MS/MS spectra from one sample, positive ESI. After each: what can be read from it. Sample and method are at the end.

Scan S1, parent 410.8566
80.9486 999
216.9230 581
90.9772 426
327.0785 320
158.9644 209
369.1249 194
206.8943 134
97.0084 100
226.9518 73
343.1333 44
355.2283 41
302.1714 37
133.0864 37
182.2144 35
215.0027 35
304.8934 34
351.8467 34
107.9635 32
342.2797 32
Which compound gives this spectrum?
Likely salt cluster ion: C4H4O8Cl2Na7+. Estimated probability 0.89. RT 453 s. CE 27.5.

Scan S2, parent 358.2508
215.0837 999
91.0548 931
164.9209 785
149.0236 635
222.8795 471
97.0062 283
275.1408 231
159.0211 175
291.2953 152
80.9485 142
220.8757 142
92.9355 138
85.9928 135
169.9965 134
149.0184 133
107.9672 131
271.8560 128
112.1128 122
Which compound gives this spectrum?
By mass alone: 149.0236 C8H5O3+, 112.1128 C7H14N+, 91.0548 C7H7+. No confident formula. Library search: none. The spectrum may be mixed. RT 456 s. CE 27.5.

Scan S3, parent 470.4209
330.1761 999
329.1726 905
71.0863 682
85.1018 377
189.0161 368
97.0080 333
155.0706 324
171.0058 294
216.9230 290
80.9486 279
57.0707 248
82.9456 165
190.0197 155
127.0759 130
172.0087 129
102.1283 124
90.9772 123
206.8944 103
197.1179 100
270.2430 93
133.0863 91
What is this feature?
Best ion formula, uncertain: C28H56NO4+. This scan alone may not settle the call. The spectrum may be mixed. RT 454 s. CE 27.5.

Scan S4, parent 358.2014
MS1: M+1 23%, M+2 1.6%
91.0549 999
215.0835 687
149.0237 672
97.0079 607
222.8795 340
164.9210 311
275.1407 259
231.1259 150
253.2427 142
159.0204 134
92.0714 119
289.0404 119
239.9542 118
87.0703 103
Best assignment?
Best ion formula, uncertain: C21H28NO4+. This spectrum alone may not be enough to confirm it. Some main peaks are unassigned, so the spectrum may be mixed. RT 454 s. CE 27.5.

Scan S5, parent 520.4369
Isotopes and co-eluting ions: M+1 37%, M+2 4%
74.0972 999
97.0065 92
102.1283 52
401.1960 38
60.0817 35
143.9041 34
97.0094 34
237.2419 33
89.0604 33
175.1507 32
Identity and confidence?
Candidate ion formulas, none certain: C32H58NO4+ (score 0.84, explains 45%). Under C32H58NO4+: peaks explained: 102.1283 C6H16N+, 74.0972 C4H12N+. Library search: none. RT 453 s. CE 27.5.

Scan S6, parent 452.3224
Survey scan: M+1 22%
163.1332 999 C8H19O3+ (*OCCOCCOCCCC)
89.0604 901 C4H9O2+
145.1226 717 C8H17O2+ (*CCOCCOCCCC)
155.0706 601 C8H11O3+
317.1965 371
133.0863 340 C6H13O3+
239.1490 201 C10H23O6+
217.1076 179 C10H17O5+
149.1176 157 C7H17O3+
107.0707 152 C4H11O3+
255.1597 144
261.1338 120
173.0815 118 C8H13O4+
57.0708 101 C4H9+ (*CCCC)
101.0967 100 C6H13O+ (*CCOCCCC)
157.0863 93 C8H13O3+
111.0447 83 C6H7O2+
97.0081 79
273.1698 59
71.0864 58 C5H11+
218.2161 41
182.1088 39
Which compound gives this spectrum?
[M+NH4]+ of C22H42O8, probably Bis[2-(2-butoxyethoxy)ethyl] hexandioate, CCCCOCCOCCOC(=O)CCCCC(=O)OCCOCCOCCCC. Estimated probability 0.72. RT 455 s. CE 27.5.
Structure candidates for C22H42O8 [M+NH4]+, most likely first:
  0.72 Bis[2-(2-butoxyethoxy)ethyl] hexandioate, CCCCOCCOCCOC(=O)CCCCC(=O)OCCOCCOCCCC
  0.28 none of these

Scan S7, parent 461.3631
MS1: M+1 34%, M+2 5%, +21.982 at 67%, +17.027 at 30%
85.1019 999 C6H13+
71.0863 817 C5H11+
57.0708 690 C4H9+
149.0236 466 C8H5O3+
99.1174 109 C7H15+
209.0813 99 C11H13O4+
191.0704 90 C11H11O3+
167.0341 68 C8H7O4+
97.0074 33
Identity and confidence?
[M+H]+ of C29H48O4; a weak lead is CC(C)CCCCCCCCOC(=O)c1ccccc1C(=O)OCCCCCCCC(C)C or something close to it. Likely class: Benzene and substituted derivatives. Estimated probability 0.51. RT 454 s. CE 27.5.
Structure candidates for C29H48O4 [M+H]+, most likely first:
  0.16 CC(C)CCCCCCCCOC(=O)c1ccccc1C(=O)OCCCCCCCC(C)C
  0.08 1-O-decyl 2-O-undecyl benzene-1,2-dicarboxylate, CCCCCCCCCCCOC(=O)c1ccccc1C(=O)OCCCCCCCCCC
  0.05 CC(C)CCCCCCCCCCOC(=O)c1ccccc1C(=O)OCCCCCC(C)C
  0.04 1-O-decyl 2-O-(9-methyldecyl) benzene-1,2-dicarboxylate, CCCCCCCCCCOC(=O)c1ccccc1C(=O)OCCCCCCCCC(C)C
  0.03 2-O-(8-methylnonyl) 1-O-undecyl benzene-1,2-dicarboxylate, CCCCCCCCCCCOC(=O)c1ccccc1C(=O)OCCCCCCCC(C)C
  0.64 none of these

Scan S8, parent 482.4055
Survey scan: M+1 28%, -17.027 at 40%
133.0862 999
89.0604 976
283.1757 325 C12H27O7+ loss of C13H29N
177.1124 318
90.9773 171
149.1173 146 C7H17O3+
218.9206 132
97.0087 129
97.0057 117
441.2967 112
107.0706 100 C4H11O3+
233.1547 81 C15H21O2+
220.9352 77
288.9235 73
368.9429 71
382.9421 69
224.2742 67
468.3058 63
306.8511 63
259.1046 61
71.0863 61 C5H11+
249.8574 58
What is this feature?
C25H56NO7+; most likely C25H52O7 as [M+NH4]+. No structure assigned. Likely class: Organooxygen compounds. Estimated probability 0.87. RT 458 s. CE 27.5.
Structure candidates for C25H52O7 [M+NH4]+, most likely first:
  0.27 CCCCCCCCCCCCCOCCOCCOCCOCCOCCOCCO
  0.08 CCCCCCCCCCCC(C)OCCOCCOCCOCCOCCOCCO (in silico)
  0.65 none of these

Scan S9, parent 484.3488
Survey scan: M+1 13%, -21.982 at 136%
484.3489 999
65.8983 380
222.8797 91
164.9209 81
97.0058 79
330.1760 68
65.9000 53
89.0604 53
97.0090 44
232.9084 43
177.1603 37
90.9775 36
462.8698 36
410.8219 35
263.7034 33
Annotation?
The ion is C29H48NaO4+. The selected precursor is its M+1 isotope peak. RT 453 s. CE 27.5.

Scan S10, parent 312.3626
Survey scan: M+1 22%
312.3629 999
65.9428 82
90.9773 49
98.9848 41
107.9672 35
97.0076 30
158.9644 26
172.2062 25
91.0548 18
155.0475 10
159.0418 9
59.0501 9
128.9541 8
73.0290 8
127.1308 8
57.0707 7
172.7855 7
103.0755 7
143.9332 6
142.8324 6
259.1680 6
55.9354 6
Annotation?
Best ion formula, uncertain: C21H46N+. This spectrum alone may not be enough to confirm it. RT 458 s. CE 27.5.

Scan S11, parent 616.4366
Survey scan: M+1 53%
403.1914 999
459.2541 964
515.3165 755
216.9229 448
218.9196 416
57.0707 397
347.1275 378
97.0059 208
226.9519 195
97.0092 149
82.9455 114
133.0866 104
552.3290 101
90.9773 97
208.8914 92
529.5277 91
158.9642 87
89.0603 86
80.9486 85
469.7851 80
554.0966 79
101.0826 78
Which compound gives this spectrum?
By mass alone: 133.0866 C6H13O3+, 101.0826 C3H9N4+, 89.0603 C4H9O2+. No confident formula. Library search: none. RT 455 s. CE 27.5.

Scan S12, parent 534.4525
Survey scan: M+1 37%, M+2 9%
88.1127 999
506.3634 327
97.0071 252
88.0763 207
74.0972 175
460.3213 139
340.7931 68
97.0098 58
355.3929 57
442.6893 55
199.1697 53 C12H23O2+
80.9306 52
425.6505 52
524.7955 52
203.1452 51
76.0159 47
What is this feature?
Best ion formula, uncertain: C33H60NO4+. This scan alone may not settle the call. Estimated probability 0.76. RT 453 s. CE 27.5.

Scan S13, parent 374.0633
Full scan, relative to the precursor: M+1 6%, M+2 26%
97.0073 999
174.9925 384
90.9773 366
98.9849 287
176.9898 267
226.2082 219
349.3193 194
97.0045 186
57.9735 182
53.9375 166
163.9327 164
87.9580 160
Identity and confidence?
Likely inorganic or metal-containing ion. This scan alone may not settle the call. Estimated probability 0.78. RT 458 s. CE 27.5.

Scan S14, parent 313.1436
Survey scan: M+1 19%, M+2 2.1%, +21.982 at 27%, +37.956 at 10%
91.0549 999 C7H7+
149.0237 298 C8H5O3+ loss of C11H16O
159.0208 109
215.0835 90
209.0813 60 C11H13O4+ loss of C8H8
275.1409 53
191.0707 46 C11H11O3+ loss of C8H10O
59.0500 37
57.0708 37
Best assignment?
Likely Benzyl butyl phthalate, CCCCOC(=O)c1ccccc1C(=O)OCc1ccccc1 or a close isomer (C19H20O4, [M+H]+). Likely class: Benzene and substituted derivatives. Estimated probability 0.83. RT 457 s. CE 27.5.
Structure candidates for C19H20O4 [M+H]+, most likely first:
  0.83 Benzyl butyl phthalate, CCCCOC(=O)c1ccccc1C(=O)OCc1ccccc1
  0.17 none of these

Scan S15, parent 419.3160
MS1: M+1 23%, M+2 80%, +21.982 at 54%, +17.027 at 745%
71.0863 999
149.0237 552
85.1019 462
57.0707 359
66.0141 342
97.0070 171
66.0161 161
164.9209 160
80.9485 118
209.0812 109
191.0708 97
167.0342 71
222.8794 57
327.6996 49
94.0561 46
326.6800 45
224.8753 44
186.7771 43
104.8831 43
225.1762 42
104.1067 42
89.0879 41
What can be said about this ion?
Candidate ion formulas, none certain: C26H43O4+ (score 0.65, explains 43%). Top candidate: [M+H]+ of C26H42O4. Under C26H43O4+: main product ions: 209.0812 C11H13O4+, 191.0708 C11H11O3+, 167.0342 C8H7O4+, 149.0237 C8H5O3+, 85.1019 C6H13+, 71.0863 C5H11+, 57.0707 C4H9+. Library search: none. RT 455 s. CE 27.5.

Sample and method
Species: Homo sapiens
Mass spectrometer: Thermo Q Exactive Orbitrap
Preparation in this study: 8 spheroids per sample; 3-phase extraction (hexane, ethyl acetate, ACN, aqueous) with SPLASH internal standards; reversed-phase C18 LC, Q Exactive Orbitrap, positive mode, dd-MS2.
Strain: TERT-hWA
Method: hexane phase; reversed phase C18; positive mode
Time: day 6
Treatment: adipogenic differentiation cocktail
Extract: hexane phase
Material: Adipocyte spheroids
Project: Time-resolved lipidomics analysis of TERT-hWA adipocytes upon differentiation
